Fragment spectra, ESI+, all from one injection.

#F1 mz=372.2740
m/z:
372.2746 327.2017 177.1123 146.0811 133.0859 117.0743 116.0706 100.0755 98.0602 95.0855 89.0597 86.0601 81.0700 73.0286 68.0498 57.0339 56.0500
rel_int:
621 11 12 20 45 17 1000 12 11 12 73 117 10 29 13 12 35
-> Best ion formula, uncertain: C20H38NO5+. Estimated probability 0.51. Retention 227 s.
Peak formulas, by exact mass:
  372.2746 C20H38NO5+ (precursor)
  116.0706 C5H10NO2+
  86.0601 C4H8NO+

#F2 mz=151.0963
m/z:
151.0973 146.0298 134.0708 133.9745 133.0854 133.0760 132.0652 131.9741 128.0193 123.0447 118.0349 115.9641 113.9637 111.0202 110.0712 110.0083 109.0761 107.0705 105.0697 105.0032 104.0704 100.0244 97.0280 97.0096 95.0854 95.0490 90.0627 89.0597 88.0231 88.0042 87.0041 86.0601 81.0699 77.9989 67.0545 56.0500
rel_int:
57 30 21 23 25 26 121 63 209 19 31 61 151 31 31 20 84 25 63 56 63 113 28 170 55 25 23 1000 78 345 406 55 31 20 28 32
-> [M+H]+ of C6H14O4, probably Triethylene glycol, OCCOCCOCCO. Much of the strong signal is not assigned to this ion. Retention 229 s.

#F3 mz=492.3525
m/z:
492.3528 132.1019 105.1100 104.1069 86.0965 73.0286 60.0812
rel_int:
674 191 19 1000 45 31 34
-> Best ion formula, uncertain: C25H50NO8+. Estimated probability 0.57. Retention 232 s.
Peak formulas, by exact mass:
  492.3528 C25H50NO8+ (precursor)
  132.1019 C6H14NO2+
  104.1069 C5H14NO+
  86.0965 C5H12N+

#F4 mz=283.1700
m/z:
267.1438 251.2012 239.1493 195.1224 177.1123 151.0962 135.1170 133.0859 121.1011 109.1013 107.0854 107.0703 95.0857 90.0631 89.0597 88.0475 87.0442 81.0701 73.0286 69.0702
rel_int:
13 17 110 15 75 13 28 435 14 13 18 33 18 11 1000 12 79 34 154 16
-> Low-mass fragments fit 89.0597 C4H9O2+, 87.0442 C4H7O2+, 73.0286 C3H5O2+. Retention 229 s.

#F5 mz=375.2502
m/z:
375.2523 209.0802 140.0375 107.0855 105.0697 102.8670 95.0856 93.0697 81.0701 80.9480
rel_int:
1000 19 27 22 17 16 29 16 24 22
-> Best ion formula, uncertain: C23H35O4+. This scan alone may not settle the call. Estimated probability 0.79. Retention 238 s.
Peak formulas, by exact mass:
  375.2523 C23H35O4+ (precursor)
  209.0802 C11H13O4+
  107.0855 C8H11+
  105.0697 C8H9+
  95.0856 C7H11+
  93.0697 C7H9+
  81.0701 C6H9+

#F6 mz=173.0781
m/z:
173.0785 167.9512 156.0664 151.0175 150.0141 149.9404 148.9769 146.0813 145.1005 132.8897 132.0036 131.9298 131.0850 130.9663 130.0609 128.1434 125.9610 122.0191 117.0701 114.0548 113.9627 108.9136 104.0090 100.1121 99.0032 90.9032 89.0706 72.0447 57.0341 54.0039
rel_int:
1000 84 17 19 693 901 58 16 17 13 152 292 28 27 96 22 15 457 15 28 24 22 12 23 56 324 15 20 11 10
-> Best ion formula, uncertain: C6H14NaO4+. This scan alone may not settle the call. Much of the strong signal is not assigned to this ion. Retention 225 s.

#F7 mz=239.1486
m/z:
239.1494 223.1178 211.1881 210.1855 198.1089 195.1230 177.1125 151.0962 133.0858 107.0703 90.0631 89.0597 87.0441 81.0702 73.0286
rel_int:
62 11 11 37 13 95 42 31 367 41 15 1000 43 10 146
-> [M+H]+ of C10H22O6, probably pentaethylene glycol, OCCOCCOCCOCCOCCO. Class: Organooxygen compounds. Estimated probability 0.88. Retention 228 s.
Peak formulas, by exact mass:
  239.1494 C10H23O6+ (precursor)
  195.1230 C8H19O5+
  177.1125 C8H17O4+ (piece *CCOCCOCCOCCO)
  133.0858 C6H13O3+ (piece *CCOCCOCCO)
  107.0703 C4H11O3+ (piece *OCCOCCO)
  89.0597 C4H9O2+ (piece *CCOCCO)
  87.0441 C4H7O2+
  73.0286 C3H5O2+
Candidates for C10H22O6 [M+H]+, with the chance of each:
  0.88 pentaethylene glycol, OCCOCCOCCOCCOCCO
  0.12 something else

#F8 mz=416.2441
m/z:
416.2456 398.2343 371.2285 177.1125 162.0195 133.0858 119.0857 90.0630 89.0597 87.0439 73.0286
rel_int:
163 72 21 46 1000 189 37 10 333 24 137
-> Best ion formula, uncertain: C24H34NO5+. This scan alone may not settle the call. Estimated probability 0.81. Retention 224 s.
Peak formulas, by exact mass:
  416.2456 C24H34NO5+ (precursor)
  398.2343 C24H32NO4+
  73.0286 C3H5O2+

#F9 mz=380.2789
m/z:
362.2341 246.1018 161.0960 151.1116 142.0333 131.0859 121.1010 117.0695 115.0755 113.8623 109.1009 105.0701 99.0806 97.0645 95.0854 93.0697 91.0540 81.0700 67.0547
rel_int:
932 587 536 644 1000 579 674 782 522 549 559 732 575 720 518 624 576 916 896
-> Ion formula C22H38NO4+; adduct and structure open. Estimated probability 0.99. Retention 230 s.
Peak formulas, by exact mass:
  161.0960 C11H13O+
  151.1116 C10H15O+
  131.0859 C10H11+
  121.1010 C9H13+
  117.0695 C9H9+
  115.0755 C6H11O2+
  109.1009 C8H13+
  105.0701 C8H9+
  99.0806 C6H11O+
  97.0645 C6H9O+
  95.0854 C7H11+
  93.0697 C7H9+
  91.0540 C7H7+
  81.0700 C6H9+
  67.0547 C5H7+

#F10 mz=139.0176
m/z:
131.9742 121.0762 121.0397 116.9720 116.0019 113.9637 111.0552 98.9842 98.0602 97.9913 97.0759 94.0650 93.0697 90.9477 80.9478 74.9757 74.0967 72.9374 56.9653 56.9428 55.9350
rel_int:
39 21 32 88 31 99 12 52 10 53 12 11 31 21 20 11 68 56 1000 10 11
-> Likely inorganic or metal-containing ion. Estimated probability 0.80. Retention 236 s.

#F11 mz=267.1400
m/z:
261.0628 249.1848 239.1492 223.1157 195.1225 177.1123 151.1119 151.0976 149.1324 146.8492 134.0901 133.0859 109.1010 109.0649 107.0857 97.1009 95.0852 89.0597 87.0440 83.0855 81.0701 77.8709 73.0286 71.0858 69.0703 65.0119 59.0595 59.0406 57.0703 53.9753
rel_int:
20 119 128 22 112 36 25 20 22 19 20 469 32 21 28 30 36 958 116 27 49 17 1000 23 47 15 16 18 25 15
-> Low-mass fragments fit 89.0597 C4H9O2+, 87.0440 C4H7O2+, 73.0286 C3H5O2+. Retention 223 s.

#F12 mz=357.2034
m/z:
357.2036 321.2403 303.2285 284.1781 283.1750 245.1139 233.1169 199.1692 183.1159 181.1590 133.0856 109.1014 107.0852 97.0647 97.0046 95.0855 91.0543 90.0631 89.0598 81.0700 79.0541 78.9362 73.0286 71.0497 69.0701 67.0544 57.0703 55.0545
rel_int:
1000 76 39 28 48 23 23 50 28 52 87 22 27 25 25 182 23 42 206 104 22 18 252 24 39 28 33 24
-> Likely formula C20H30O4 ([M+Na]+, ion C20H30NaO4+). Estimated probability 0.78. Retention 231 s.
Peak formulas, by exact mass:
  357.2036 C20H30NaO4+ (precursor)
  284.1781 C19H24O2+•
  245.1139 C13H18NaO3+
  233.1169 C14H17O3+
  199.1692 C12H23O2+
  183.1159 C14H15+
  181.1590 C12H21O+
  109.1014 C8H13+
  107.0852 C8H11+
  97.0647 C6H9O+
  95.0855 C7H11+
  91.0543 C7H7+
  81.0700 C6H9+
  79.0541 C6H7+
  73.0286 C3H5O2+
  71.0497 C4H7O+
  69.0701 C5H9+
  67.0544 C5H7+
  57.0703 C4H9+
  55.0545 C4H7+

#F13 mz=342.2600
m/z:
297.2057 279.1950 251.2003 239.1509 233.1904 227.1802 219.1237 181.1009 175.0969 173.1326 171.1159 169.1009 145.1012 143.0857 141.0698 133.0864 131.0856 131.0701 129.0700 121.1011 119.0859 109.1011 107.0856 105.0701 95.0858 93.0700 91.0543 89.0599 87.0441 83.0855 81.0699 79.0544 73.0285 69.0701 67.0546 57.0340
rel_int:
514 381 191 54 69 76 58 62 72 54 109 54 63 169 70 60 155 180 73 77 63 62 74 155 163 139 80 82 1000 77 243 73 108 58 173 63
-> Low-mass fragments fit 141.0698 C11H9+, 133.0864 C6H13O3+, 131.0856 C10H11+, 129.0700 C10H9+, 121.1011 C9H13+, 119.0859 C9H11+, 109.1011 C8H13+, 107.0856 C8H11+, 105.0701 C8H9+, 95.0858 C7H11+, 93.0700 C7H9+, 91.0543 C7H7+, 89.0599 C4H9O2+, 87.0441 C4H7O2+, 83.0855 C6H11+, 81.0699 C6H9+, 79.0544 C6H7+, 73.0285 C3H5O2+, 69.0701 C5H9+, 67.0546 C5H7+, 57.0340 C3H5O+. Retention 233 s.

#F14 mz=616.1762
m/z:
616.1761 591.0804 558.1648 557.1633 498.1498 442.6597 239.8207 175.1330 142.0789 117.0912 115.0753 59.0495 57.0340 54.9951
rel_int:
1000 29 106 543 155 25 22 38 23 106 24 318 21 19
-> Low-mass fragments fit 117.0912 C6H13O2+, 59.0495 C3H7O+. Retention 225 s.

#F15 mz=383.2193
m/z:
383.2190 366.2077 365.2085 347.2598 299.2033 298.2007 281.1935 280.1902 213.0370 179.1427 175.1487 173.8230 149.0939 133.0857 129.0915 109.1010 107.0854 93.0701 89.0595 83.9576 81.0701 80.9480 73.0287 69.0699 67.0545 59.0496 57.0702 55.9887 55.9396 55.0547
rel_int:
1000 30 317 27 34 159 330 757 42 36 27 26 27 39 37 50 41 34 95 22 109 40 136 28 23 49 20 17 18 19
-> Best ion formula, uncertain: C22H32NaO4+. This scan alone may not settle the call. Retention 236 s.

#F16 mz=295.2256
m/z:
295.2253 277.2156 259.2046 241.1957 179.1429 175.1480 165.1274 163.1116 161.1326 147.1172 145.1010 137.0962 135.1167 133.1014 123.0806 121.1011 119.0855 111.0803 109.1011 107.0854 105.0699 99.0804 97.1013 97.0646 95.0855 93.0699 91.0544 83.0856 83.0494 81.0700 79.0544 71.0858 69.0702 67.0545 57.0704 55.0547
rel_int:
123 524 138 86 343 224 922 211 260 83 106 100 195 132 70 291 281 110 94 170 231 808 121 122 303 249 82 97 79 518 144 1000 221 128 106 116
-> A weak lead: FA 18:3;O, C18H30O3, [M+H]+. Estimated probability 0.53. Retention 223 s.
Peak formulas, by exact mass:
  295.2253 C18H31O3+ (precursor)
  277.2156 C18H29O2+
  259.2046 C18H27O+
  241.1957 C18H25+
  179.1429 C12H19O+
  175.1480 C13H19+
  165.1274 C11H17O+
  163.1116 C11H15O+
  161.1326 C12H17+
  147.1172 C11H15+
  145.1010 C11H13+
  137.0962 C9H13O+
  135.1167 C10H15+
  133.1014 C10H13+
  123.0806 C8H11O+
  121.1011 C9H13+
  119.0855 C9H11+
  111.0803 C7H11O+
  109.1011 C8H13+
  107.0854 C8H11+
  105.0699 C8H9+
  99.0804 C6H11O+
  97.1013 C7H13+
  97.0646 C6H9O+
  95.0855 C7H11+
  93.0699 C7H9+
  91.0544 C7H7+
  83.0856 C6H11+
  83.0494 C5H7O+
  81.0700 C6H9+
  79.0544 C6H7+
  71.0858 C5H11+
  69.0702 C5H9+
  67.0545 C5H7+
  57.0704 C4H9+
  55.0547 C4H7+

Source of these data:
Source given for the study: environmental samples
MS platform: Q Exactive
Preparation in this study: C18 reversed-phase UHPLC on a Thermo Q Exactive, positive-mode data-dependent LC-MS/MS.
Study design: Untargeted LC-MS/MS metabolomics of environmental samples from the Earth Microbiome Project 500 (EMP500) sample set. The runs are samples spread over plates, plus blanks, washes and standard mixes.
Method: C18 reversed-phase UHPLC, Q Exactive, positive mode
Data set: EMP 500 Metabolomics
